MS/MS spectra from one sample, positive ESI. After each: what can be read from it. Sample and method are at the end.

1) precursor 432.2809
415.2520   100% (C18H39O10+ (loss of NH3)); 133.0843   88% (C6H13O3+ from *CCOCCOCCO); 416.2541   17%; 371.2239   15% (C16H35O9+ from *OCCOCCOCCOCCOCCOCCOCCOCCO); 327.1987   10% (C14H31O8+ from *OCCOCCOCCOCCOCCOCCOCCO); 177.1127   10% (C8H17O4+ from *CCOCCOCCOCCO); 89.0548   6%; 134.0872   6%; 283.1719   5% (C12H27O7+ from *OCCOCCOCCOCCOCCOCCO)
-> [M+NH4]+ of C18H38O10, probably Nonaethylene glycol, OCCOCCOCCOCCOCCOCCOCCOCCOCCO. Likely class: Organooxygen compounds. Observed at 4.4 min.
Ranked candidates for C18H38O10 [M+NH4]+: Nonaethylene glycol, OCCOCCOCCOCCOCCOCCOCCOCCOCCO (86%); not listed (14%)

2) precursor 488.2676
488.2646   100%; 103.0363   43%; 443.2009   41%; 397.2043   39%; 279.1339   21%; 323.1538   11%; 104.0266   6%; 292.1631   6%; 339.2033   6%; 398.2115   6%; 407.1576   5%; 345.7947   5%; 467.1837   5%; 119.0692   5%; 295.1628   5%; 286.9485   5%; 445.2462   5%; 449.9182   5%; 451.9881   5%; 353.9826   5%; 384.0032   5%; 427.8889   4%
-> Neutral losses: C3H9NO2 to 397.2043. Small ions: 119.0692 C5H11O3+. Observed at 4.6 min.

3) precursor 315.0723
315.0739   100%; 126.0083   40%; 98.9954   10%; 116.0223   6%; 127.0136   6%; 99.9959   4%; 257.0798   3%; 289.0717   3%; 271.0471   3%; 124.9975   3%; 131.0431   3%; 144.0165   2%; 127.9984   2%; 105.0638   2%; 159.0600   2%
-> Tentative formulas, best first: C12H16N2O6P+ 0.41. Observed at 1.8 min.

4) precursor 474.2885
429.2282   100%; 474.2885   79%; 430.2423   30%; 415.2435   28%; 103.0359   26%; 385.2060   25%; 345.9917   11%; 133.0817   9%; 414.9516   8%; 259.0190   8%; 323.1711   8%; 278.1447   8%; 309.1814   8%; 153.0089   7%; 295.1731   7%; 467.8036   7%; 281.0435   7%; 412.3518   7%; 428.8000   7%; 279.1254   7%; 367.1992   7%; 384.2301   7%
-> Neutral losses: C2H7N to 429.2282. Observed at 4.6 min.

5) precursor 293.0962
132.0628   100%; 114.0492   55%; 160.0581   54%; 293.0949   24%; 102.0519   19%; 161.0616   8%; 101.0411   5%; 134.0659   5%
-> The ion is C10H17N2O8+. A better scan would help confirm this. Observed at 3.4 min.

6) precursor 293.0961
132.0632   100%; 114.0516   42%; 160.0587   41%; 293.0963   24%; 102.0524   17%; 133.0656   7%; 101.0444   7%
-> The ion is C10H17N2O8+. A better scan would help confirm this. Observed at 2.8 min.

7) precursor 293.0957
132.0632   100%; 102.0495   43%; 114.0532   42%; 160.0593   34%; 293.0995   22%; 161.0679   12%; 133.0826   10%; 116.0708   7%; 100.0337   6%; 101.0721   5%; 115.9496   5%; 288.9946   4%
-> The ion is C10H17N2O8+. A better scan would help confirm this. Observed at 4.0 min.

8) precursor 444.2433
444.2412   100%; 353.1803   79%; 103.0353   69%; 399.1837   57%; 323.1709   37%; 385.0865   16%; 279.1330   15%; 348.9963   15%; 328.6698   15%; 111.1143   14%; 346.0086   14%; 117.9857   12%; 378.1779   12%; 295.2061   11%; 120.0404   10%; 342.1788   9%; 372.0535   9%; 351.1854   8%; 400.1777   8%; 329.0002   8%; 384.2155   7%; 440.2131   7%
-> Neutral losses: C2H7N to 399.1837, C3H9NO2 to 353.1803. Observed at 4.2 min.

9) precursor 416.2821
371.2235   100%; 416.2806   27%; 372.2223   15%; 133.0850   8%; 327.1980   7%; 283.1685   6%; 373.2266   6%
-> Neutral losses: C2H7N to 371.2235. Tentative formulas, best first: C22H42NO4S+ 0.35. Observed at 4.0 min.

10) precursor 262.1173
120.0450   100% (C7H6NO+); 262.1173   29% (precursor); 111.0382   23%; 244.1049   23% (C13H14N3O2+ (loss of H2O)); 110.0588   16% (C6H8NO+); 130.0395   16% (C7H4N3+); 132.0860   15%; 260.2861   15%; 161.0767   13%; 121.0396   13% (C6H5N2O+); 108.0469   11%; 122.0507   5%
-> Ion formula probably C13H16N3O3+. Observed at 2.6 min.

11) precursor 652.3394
459.2757   100% (C20H43O11+); 652.3326   35% (precursor); 460.2765   32%
-> Ion formula probably C26H54NO17+. Observed at 4.6 min.
Ranked candidates for C26H50O17 [M+NH4]+: O=C(O)C1OC(OCCOCCOCCOCCOCCOCCOCCOCCOCCOCCO)C(O)C(O)C1O (in silico) (20%); not listed (80%)

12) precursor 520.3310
503.3043   100% (C22H47O12+ (loss of NH3)); 504.3057   19%; 133.0834   17%; 520.3307   17% (precursor); 459.2757   8% (C20H43O11+ from *OCCOCCOCCOCCOCCOCCOCCOCCOCCOCCO); 415.2509   7% (C18H39O10+ from *OCCOCCOCCOCCOCCOCCOCCOCCOCCO); 309.1891   7%; 371.2240   5% (C16H35O9+ from *OCCOCCOCCOCCOCCOCCOCCOCCO); 505.3061   4%
-> [M+NH4]+ of C22H46O12, probably undecaethylene glycol, OCCOCCOCCOCCOCCOCCOCCOCCOCCOCCOCCO. Likely class: Organooxygen compounds. Observed at 5.1 min.
Ranked candidates for C22H46O12 [M+NH4]+: undecaethylene glycol, OCCOCCOCCOCCOCCOCCOCCOCCOCCOCCOCCO (84%); not listed (16%)

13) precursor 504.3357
459.2758   100% (C20H43O11+ (loss of C2H7N)); 504.3364   92% (precursor); 415.2515   15% (C18H39O10+ (loss of C4H11NO)); 460.2796   14%; 133.0863   11% (C6H13O3+); 371.2263   8% (C16H35O9+); 327.1989   7% (C14H31O8+); 265.1602   5% (C19H21O+); 461.2785   4%
-> Ion formula probably C22H50NO11+. The call may need more than this one scan. Observed at 4.8 min.
Ranked candidates for C22H46O11 [M+NH4]+: CCOCCOCCOCCOCCOCCOCCOCCOCCOCCOCCO (6%); OCCOCCOCCOCCOCCCCOCCOCCOCCOCCOCCO (4%); not listed (90%)

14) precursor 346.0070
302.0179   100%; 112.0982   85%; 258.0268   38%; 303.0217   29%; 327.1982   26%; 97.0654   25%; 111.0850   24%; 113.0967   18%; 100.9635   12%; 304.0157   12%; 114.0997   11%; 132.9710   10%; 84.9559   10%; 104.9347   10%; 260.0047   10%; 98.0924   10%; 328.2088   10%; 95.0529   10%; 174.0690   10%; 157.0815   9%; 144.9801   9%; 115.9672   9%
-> Neutral losses: CO2 to 302.0179, C3H2O3 to 260.0047. Observed at 4.2 min.

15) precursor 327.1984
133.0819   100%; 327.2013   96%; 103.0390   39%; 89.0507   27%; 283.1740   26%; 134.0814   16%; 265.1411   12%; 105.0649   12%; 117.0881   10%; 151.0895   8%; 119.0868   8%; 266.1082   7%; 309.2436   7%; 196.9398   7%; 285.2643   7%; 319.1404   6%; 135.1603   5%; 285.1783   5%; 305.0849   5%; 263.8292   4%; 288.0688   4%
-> Ion formula probably C14H31O8+. A better scan would help confirm this. Much of the strong signal is not assigned to this ion. Observed at 3.5 min.

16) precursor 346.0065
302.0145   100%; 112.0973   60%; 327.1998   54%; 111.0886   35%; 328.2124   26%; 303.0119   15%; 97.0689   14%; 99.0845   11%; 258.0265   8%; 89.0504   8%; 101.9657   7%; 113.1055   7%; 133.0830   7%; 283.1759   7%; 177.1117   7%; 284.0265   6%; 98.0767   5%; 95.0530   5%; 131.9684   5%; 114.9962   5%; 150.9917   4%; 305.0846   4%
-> Neutral losses: CO2 to 302.0145. Small ions: 113.1055 C6H13N2+. Observed at 3.8 min.

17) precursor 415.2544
133.0842   100% (C6H13O3+ from *CCOCCOCCO); 415.2512   49% (precursor); 89.0548   18%; 371.2252   17% (C16H35O9+ (loss of C2H4O)); 327.1982   12% (C14H31O8+ from *OCCOCCOCCOCCOCCOCCOCCO); 283.1709   8%; 177.1106   7% (C8H17O4+ from *CCOCCOCCOCCO); 372.2263   4%; 103.0394   4% (C4H7O3+)
-> [M+H]+ of C18H38O10, probably Nonaethylene glycol, OCCOCCOCCOCCOCCOCCOCCOCCOCCO. Likely class: Organooxygen compounds. Observed at 4.4 min.
Ranked candidates for C18H38O10 [M+H]+: Nonaethylene glycol, OCCOCCOCCOCCOCCOCCOCCOCCOCCO (82%); not listed (18%)

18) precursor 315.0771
111.0887   100% (C4H12N2Na+); 182.1631   57%; 109.0556   22%; 109.1024   16% (C8H13+)
-> Tentatively EDTA, O=C(O)CN(CCN(CC(=O)O)CC(=O)O)CC(=O)O (C10H16N2O8, [M+Na]+). Another ion of the same compound would help confirm this. Observed at 2.7 min.

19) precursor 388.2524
371.2256   100% (C16H35O9+ (loss of NH3)); 133.0839   65% (C6H13O3+ from *CCOCCOCCO); 372.2262   20%; 327.1998   14% (C14H31O8+ from *OCCOCCOCCOCCOCCOCCOCCO); 283.1755   8% (C12H27O7+ from *OCCOCCOCCOCCOCCOCCO); 177.1125   5% (C8H17O4+ from *CCOCCOCCOCCO); 89.0536   5%
-> [M+NH4]+ of C16H34O9, probably Octaethylene glycol, OCCOCCOCCOCCOCCOCCOCCOCCO. Likely class: Organooxygen compounds. Observed at 4.0 min.
Ranked candidates for C16H34O9 [M+NH4]+: Octaethylene glycol, OCCOCCOCCOCCOCCOCCOCCOCCO (87%); not listed (13%)

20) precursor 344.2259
327.1988   100% (C14H31O8+ (loss of NH3)); 133.0835   65%; 328.2035   20%; 283.1729   13% (C12H27O7+ (loss of C2H7NO)); 89.0553   5%; 134.0851   4%
-> Ion formula probably C14H34NO8+. Another ion of the same compound would help confirm this. Observed at 3.5 min.

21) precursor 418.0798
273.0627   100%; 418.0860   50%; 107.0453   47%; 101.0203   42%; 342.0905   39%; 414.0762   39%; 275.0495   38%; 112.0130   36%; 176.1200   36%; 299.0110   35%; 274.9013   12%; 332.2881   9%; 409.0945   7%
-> Not annotated. Observed at 2.8 min.

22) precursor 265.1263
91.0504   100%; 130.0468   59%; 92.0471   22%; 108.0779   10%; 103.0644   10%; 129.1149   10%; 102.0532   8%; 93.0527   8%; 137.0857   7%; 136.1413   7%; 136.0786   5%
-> Small ions: 102.0532 C4H8NO2+. Tentative formulas, best first: C12H17N4O3+ 0.10. Observed at 3.1 min.

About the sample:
Organism or sample type: Homo sapiens
Acquired on: micrOTOF-Q II
Method: reverse phase C18, ESI positive, micrOTOF-Q II
Extract: acetonitrile-methanol (1:1)
Clinical group: COVID-19 (SARS-CoV-2), hospitalized
Material: blood
Title: Randomized clinical trial for the treatment of moderate to severe cases of the disease caused by the new coronavirus-2019 with chloroquine and placebo versus chloroquine and colchicine
